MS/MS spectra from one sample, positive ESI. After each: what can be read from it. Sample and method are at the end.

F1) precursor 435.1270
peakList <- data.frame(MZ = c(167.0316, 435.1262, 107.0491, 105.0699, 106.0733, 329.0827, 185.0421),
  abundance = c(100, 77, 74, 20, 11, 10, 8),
  ann = c("C6H8NaO4+", "C19H24NaO10+ (precursor)", "C7H7O+", "C8H9+", NA, NA, "C6H10NaO5+"))
Assignment: C19H24NaO10+; most likely C19H24O10 as [M+Na]+. No structure assigned. Eluted at 2.1 min.

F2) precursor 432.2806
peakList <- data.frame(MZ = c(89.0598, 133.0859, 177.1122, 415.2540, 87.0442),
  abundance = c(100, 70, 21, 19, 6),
  ann = c("C4H9O2+ (*CCOCCO)", "C6H13O3+ (*CCOCCOCCO)", "C8H17O4+ (*CCOCCOCCOCCO)", "C18H39O10+ loss of NH3", "C4H7O2+"))
Assignment: [M+NH4]+ of C18H38O10, probably Nonaethylene glycol, OCCOCCOCCOCCOCCOCCOCCOCCOCCO. Class: Organooxygen compounds. Eluted at 2.1 min.
Possible structures for C18H38O10 [M+NH4]+ (probability): Nonaethylene glycol, OCCOCCOCCOCCOCCOCCOCCOCCOCCO (88%) | something else (12%)

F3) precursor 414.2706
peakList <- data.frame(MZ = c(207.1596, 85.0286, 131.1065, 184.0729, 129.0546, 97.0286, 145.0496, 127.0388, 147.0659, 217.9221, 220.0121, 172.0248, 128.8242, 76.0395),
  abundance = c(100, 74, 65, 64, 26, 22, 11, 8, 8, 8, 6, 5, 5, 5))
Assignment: Ranked ion formulas (unconfirmed): C18H40NO9+ 0.87. The first would be C18H36O9 as [M+NH4]+. If C18H40NO9+: assigned ions: 207.1596 C10H23O4+, 172.0248 C6H6NO5+, 147.0659 C6H11O4+, 145.0496 C6H9O4+, 131.1065 C7H15O2+, 129.0546 C6H9O3+, 127.0388 C6H7O3+, 97.0286 C5H5O2+, 85.0286 C4H5O2+. Eluted at 2.1 min.

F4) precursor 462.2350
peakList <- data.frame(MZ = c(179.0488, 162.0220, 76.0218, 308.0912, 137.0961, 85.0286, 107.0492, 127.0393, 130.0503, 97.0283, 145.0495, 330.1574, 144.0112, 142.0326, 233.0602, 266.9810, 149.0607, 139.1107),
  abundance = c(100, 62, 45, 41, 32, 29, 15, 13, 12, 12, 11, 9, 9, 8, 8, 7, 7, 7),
  ann = c("C13H7O+", NA, NA, NA, "C9H13O+", "C4H5O2+", "C7H7O+", "C6H7O3+", NA, "C5H5O2+", "C6H9O4+", NA, NA, NA, "C16H9O2+", NA, "C9H9O2+", NA))
Assignment: C21H36NO10+; most likely C21H32O10 as [M+NH4]+. No structure assigned. This scan alone may not settle the call. Eluted at 2.1 min.

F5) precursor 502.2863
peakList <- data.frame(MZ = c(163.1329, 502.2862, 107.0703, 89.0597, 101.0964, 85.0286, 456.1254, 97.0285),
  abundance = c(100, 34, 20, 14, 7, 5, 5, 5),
  ann = c("C8H19O3+", "C21H44NO12+ (precursor)", "C4H11O3+", "C4H9O2+", "C6H13O+", "C4H5O2+", NA, "C5H5O2+"))
Assignment: Tentative composition C21H44NO12+. Eluted at 2.2 min.

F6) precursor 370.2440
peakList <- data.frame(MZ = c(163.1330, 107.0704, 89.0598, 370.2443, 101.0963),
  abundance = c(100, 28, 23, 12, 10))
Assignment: Ranked ion formulas (unconfirmed): C16H36NO8+ 0.87. The first would be C16H32O8 as [M+NH4]+. If C16H36NO8+: fragments: 163.1330 C8H19O3+, 107.0704 C4H11O3+, 101.0963 C6H13O+, 89.0598 C4H9O2+. Eluted at 2.2 min.

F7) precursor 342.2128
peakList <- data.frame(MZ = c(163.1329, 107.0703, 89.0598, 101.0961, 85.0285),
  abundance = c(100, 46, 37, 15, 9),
  ann = c("C8H19O3+ loss of C6H13NO5", "C4H11O3+", "C4H9O2+", "C6H13O+", "C4H5O2+"))
Assignment: [M+NH4]+ of C14H28O8; probably CCCCOCCOCCOC1OC(CO)C(O)C(O)C1O or a near isomer. Class: Organooxygen compounds. Eluted at 2.2 min.
Possible structures for C14H28O8 [M+NH4]+ (probability): CCCCOCCOCCOC1OC(CO)C(O)C(O)C1O (74%) | something else (26%)

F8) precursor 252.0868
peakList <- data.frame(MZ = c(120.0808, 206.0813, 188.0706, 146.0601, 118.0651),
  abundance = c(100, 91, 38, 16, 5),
  ann = c("C8H10N+ phenylalanine immonium", "C11H12NO3+ loss of CH2O2", "C11H10NO2+ loss of CH2O2 + H2O", "C9H8NO+ loss of C3H6O4", "C8H8N+ loss of C4H6O5"))
Assignment: [M+H]+ of C12H13NO5, probably n-carboxyacetyl-d-phenylalanine, O=C(O)CC(=O)NC(Cc1ccccc1)C(=O)O. Class: Carboxylic acids and derivatives. Eluted at 2.2 min.
Possible structures for C12H13NO5 [M+H]+ (probability): n-carboxyacetyl-d-phenylalanine, O=C(O)CC(=O)NC(Cc1ccccc1)C(=O)O (75%) | something else (25%)

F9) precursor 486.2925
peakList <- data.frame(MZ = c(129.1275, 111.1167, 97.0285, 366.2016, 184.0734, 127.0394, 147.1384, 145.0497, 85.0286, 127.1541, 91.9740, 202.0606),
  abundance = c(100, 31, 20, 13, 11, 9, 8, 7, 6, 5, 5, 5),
  ann = c("C8H17O+", "C8H15+", "C5H5O2+", NA, "C9H12O4+•", "C6H7O3+", "C8H19O2+", "C6H9O4+", "C4H5O2+", NA, NA, NA))
Assignment: C21H44NO11+; most likely C21H40O11 as [M+NH4]+. No structure assigned. Eluted at 2.2 min.

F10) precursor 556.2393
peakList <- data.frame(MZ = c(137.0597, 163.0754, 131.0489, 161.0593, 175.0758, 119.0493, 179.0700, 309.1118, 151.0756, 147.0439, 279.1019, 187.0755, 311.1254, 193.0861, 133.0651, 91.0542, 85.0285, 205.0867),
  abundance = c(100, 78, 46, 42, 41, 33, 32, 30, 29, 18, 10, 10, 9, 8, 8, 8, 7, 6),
  ann = c("C8H9O2+", "C10H11O2+", "C9H7O+", "C10H9O2+", "C11H11O2+", "C8H7O+", "C10H11O3+", NA, "C9H11O2+", "C9H7O2+", "C18H15O3+", "C12H11O2+", NA, "C11H13O3+", "C9H9O+", "C7H7+", "C4H5O2+", "C12H13O3+"))
Assignment: Tentatively COc1cc(C(OC2OC(CO)C(O)C(O)C2O)C(CO)Oc2ccc(C=CCO)cc2OC)ccc1O or a related isomer (C26H34O12, [M+NH4]+). Eluted at 2.2 min.
Possible structures for C26H34O12 [M+NH4]+ (probability): Citrusin A, COc1cc(C=CCO)ccc1OC(CO)C(O)c1ccc(OC2OC(CO)C(O)C(O)C2O)c(OC)c1 (30%) | COc1ccc(C(OC2OC(CO)C(O)C(O)C2O)C(CO)Oc2ccc(C=CCO)cc2OC)cc1O (13%) | COc1cc(C(OC2OC(CO)C(O)C(O)C2O)C(CO)Oc2ccc(C=CCO)cc2OC)ccc1O (11%) | COc1cc(C(O)C(CO)Oc2ccc(C=CCOC3OC(CO)C(O)C(O)C3O)cc2OC)ccc1O (7%) | COc1cc(C(O)C(COC2OC(CO)C(O)C(O)C2O)Oc2ccc(C=CCO)cc2OC)ccc1O (7%) | something else (32%)

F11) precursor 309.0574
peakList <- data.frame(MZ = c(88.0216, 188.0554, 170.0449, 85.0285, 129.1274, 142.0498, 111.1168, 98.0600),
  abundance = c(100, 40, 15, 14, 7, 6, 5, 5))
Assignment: Ranked ion formulas (unconfirmed): C10H17N2O5S2+ 0.71. The first would be C10H16N2O5S2 as [M+H]+. If C10H17N2O5S2+: peaks explained: 170.0449 C7H8NO4+, 142.0498 C6H8NO3+, 129.1274 C8H17O+, 111.1168 C8H15+, 98.0600 C5H8NO+, 88.0216 C3H6NS+, 85.0285 C4H5O2+. Eluted at 2.2 min.

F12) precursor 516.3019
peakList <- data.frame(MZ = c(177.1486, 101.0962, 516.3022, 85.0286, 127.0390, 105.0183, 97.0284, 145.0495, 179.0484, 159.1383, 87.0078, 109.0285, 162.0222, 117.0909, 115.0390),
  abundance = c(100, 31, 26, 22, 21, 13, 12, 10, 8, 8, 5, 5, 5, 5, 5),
  ann = c("C9H21O3+", "C6H13O+", "C22H46NO12+ (precursor)", "C4H5O2+", "C6H7O3+", "C3H5O4+", "C5H5O2+", "C6H9O4+", "C13H7O+", "C9H19O2+", "C3H3O3+", "C6H5O2+", NA, "C6H13O2+", "C5H7O3+"))
Assignment: C22H46NO12+; most likely C22H42O12 as [M+NH4]+. No structure assigned. Eluted at 2.3 min.

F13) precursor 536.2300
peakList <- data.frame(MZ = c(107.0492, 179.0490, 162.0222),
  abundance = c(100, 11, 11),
  ann = c("C7H7O+", NA, "C5H8NO3S+"))
Assignment: Tentative composition C22H38N3O10S+. This scan alone may not settle the call. Eluted at 2.3 min.

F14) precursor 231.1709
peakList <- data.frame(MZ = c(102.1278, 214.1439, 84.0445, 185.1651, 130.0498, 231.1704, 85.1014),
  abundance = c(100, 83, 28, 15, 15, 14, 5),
  ann = c("C6H16N+ loss of C5H7NO3", "C11H20NO3+ loss of NH3", "C4H6NO+ loss of C7H17NO2", "C10H21N2O+ loss of CH2O2", "C5H8NO3+ loss of C6H15N", "C11H23N2O3+ (precursor)", "C6H13+ loss of C5H10N2O3"))
Assignment: Tentatively 2-amino-5-(hexylamino)-5-oxopentanoic acid, CCCCCCNC(=O)CCC(N)C(=O)O (C11H22N2O3, [M+H]+). Class: Carboxylic acids and derivatives. Eluted at 2.3 min.
Possible structures for C11H22N2O3 [M+H]+ (probability): 2-amino-5-(hexylamino)-5-oxopentanoic acid, CCCCCCNC(=O)CCC(N)C(=O)O (56%) | something else (44%)

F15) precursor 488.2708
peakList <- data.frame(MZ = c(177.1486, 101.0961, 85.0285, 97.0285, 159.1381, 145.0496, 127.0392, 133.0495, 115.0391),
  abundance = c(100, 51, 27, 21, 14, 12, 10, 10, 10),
  ann = c("C9H21O3+", "C6H13O+", "C4H5O2+", "C5H5O2+", "C9H19O2+", "C6H9O4+", "C6H7O3+", "C5H9O4+", "C5H7O3+"))
Assignment: Tentative composition C20H42NO12+. Eluted at 2.3 min.

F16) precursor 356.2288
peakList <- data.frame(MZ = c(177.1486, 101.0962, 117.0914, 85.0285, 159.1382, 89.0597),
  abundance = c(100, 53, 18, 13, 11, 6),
  ann = c("C9H21O3+ loss of C6H13NO5", "C6H13O+", "C6H13O2+", "C4H5O2+", "C9H19O2+ loss of C6H15NO6", "C4H9O2+"))
Assignment: C15H34NO8+; most likely C15H30O8 as [M+NH4]+. No structure assigned. Eluted at 2.4 min.

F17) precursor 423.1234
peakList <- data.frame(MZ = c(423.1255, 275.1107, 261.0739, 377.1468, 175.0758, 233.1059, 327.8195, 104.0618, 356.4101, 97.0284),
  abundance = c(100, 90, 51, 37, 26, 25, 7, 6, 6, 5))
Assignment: Small ions: 97.0284 C5H5O2+. Ranked ion formulas (unconfirmed): C19H23N2O7S+ 0.23. Eluted at 2.4 min.

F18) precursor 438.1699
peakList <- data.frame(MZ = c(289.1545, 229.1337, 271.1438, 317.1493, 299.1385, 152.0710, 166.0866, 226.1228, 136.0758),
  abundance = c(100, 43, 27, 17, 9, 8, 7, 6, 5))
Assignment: Ranked ion formulas (unconfirmed): C20H28N3O6S+ 0.69. The first would be C20H27N3O6S as [M+H]+. If C20H28N3O6S+: peaks explained: 317.1493 C17H21N2O4+, 299.1385 C17H19N2O3+, 289.1545 C16H21N2O3+, 271.1438 C16H19N2O2+, 229.1337 C14H17N2O+, 166.0866 C9H12NO2+, 152.0710 C8H10NO2+, 136.0758 C8H10NO+. Eluted at 2.4 min.

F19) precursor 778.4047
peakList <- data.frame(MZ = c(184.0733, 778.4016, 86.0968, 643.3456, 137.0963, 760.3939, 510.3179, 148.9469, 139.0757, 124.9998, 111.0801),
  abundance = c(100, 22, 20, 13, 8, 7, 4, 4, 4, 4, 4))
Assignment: Small ions: 137.0963 C9H13O+, 86.0968 C5H12N+. Eluted at 2.4 min.

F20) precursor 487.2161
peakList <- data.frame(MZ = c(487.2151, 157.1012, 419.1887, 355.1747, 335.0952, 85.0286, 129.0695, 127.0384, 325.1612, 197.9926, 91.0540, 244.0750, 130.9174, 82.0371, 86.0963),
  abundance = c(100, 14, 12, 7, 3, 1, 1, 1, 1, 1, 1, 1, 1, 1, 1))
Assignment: Precursor loses C5H8O4 to 355.1747. Small ions: 157.1012 C12H13+, 129.0695 C10H9+, 91.0540 C7H7+, 86.0963 C5H12N+, 85.0286 C4H5O2+. Eluted at 2.4 min.

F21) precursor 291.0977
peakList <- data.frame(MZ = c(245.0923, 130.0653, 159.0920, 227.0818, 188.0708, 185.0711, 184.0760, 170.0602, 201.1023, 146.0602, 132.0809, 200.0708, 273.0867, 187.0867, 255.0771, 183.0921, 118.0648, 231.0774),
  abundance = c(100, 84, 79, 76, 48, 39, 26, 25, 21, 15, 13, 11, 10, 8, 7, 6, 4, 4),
  ann = c("C13H13N2O3+ loss of CH2O2", "C9H8N+ loss of C5H7NO5", "C10H11N2+ loss of C4H4O5", "C13H11N2O2+ loss of CH2O2 + H2O", "C11H10NO2+ loss of C3H5NO3", "C11H9N2O+ loss of C3H6O4", "C12H10NO+ loss of C2H5NO4", "C11H8NO+ loss of C3H7NO4", "C12H13N2O+ loss of C2H2O4", "C9H8NO+ loss of C5H7NO4", "C9H10N+ loss of C5H5NO5", "C12H10NO2+ loss of C2H5NO3", "C14H13N2O4+ loss of H2O", "C11H11N2O+ loss of C3H4O4", "C14H11N2O3+ loss of 2 H2O", "C12H11N2+ loss of C2H4O5", "C8H8N+ loss of C6H7NO5", "C12H11N2O3+ loss of C2H4O2"))
Assignment: Tentatively Malonyltryptophan, O=C(O)CC(=O)NC(Cc1c[nH]c2ccccc12)C(=O)O (C14H14N2O5, [M+H]+). Class: Carboxylic acids and derivatives. Eluted at 2.5 min.
Possible structures for C14H14N2O5 [M+H]+ (probability): Malonyltryptophan, O=C(O)CC(=O)NC(Cc1c[nH]c2ccccc12)C(=O)O (68%) | something else (32%)

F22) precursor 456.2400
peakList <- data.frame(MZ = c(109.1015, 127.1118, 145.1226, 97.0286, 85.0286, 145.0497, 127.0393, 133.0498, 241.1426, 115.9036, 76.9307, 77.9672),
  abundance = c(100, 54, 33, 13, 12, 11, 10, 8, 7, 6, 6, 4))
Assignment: Small ions: 145.1226 C8H17O2+, 127.1118 C8H15O+, 127.0393 C6H7O3+, 109.1015 C8H13+, 97.0286 C5H5O2+, 85.0286 C4H5O2+. Ranked ion formulas (unconfirmed): C26H34NO6+ 0.38. Eluted at 2.5 min.

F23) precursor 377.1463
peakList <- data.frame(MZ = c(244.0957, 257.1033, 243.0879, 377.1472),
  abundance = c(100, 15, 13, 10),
  ann = c("C12H12N4O2+•", NA, "C12H11N4O2+ (*n1c2nc(=O)[nH]c(=O)c-2nc2cc(C)c(C)cc21)", "C17H21N4O6+ (precursor)"))
Assignment: [M+H]+ of C17H20N4O6, probably Riboflavin, Cc1cc2nc3c(=O)[nH]c(=O)nc-3n(CC(O)C(O)C(O)CO)c2cc1C. Class: Pteridines and derivatives. This scan alone may not settle the call. Eluted at 2.5 min.
Possible structures for C17H20N4O6 [M+H]+ (probability): Riboflavin, Cc1cc2nc3c(=O)[nH]c(=O)nc-3n(CC(O)C(O)C(O)CO)c2cc1C (73%) | something else (27%)

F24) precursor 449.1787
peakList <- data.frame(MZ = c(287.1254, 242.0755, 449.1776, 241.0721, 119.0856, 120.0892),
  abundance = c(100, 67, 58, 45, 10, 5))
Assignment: Precursor loses C6H10O5 to 287.1254. Small ions: 119.0856 C9H11+. Eluted at 2.5 min.

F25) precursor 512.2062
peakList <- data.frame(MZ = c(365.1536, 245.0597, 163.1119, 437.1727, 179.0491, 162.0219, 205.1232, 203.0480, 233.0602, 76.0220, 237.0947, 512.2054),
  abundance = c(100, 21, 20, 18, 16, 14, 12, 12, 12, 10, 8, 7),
  ann = c("C18H25N2O4S+ loss of C5H9NO4", NA, "C11H15O+", "C21H29N2O6S+ loss of C2H5NO2", NA, "C5H8NO3S+", "C13H17O2+", NA, NA, "C2H6NS+", "C13H17O2S+", "C23H34N3O8S+ (precursor)"))
Assignment: C23H34N3O8S+; most likely C23H33N3O8S as [M+H]+. No structure assigned. Class: Carboxylic acids and derivatives. Eluted at 2.5 min.
Possible structures for C23H33N3O8S [M+H]+ (probability): CCCC(SCC(NC(=O)CCC(N)C(=O)O)C(=O)NCC(=O)O)C1(C)OC(=O)C2=C1CCC=C2 (15%) | CC(C)(C)c1ccc(C(CC(=O)O)SCC(NC(=O)CCC(N)C(=O)O)C(=O)NCC(=O)O)cc1 (in silico) (5%) | something else (80%)

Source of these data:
Organism: Cucumis melo
Mass spectrometer: Q Exactive
Study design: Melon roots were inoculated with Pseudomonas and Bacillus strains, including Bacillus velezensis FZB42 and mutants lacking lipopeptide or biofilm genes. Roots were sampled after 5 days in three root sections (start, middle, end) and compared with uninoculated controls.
Sample metadata: material: root, start section; time: 5 days
Study: bacterized roots
Keywords: Bacterized melon roots
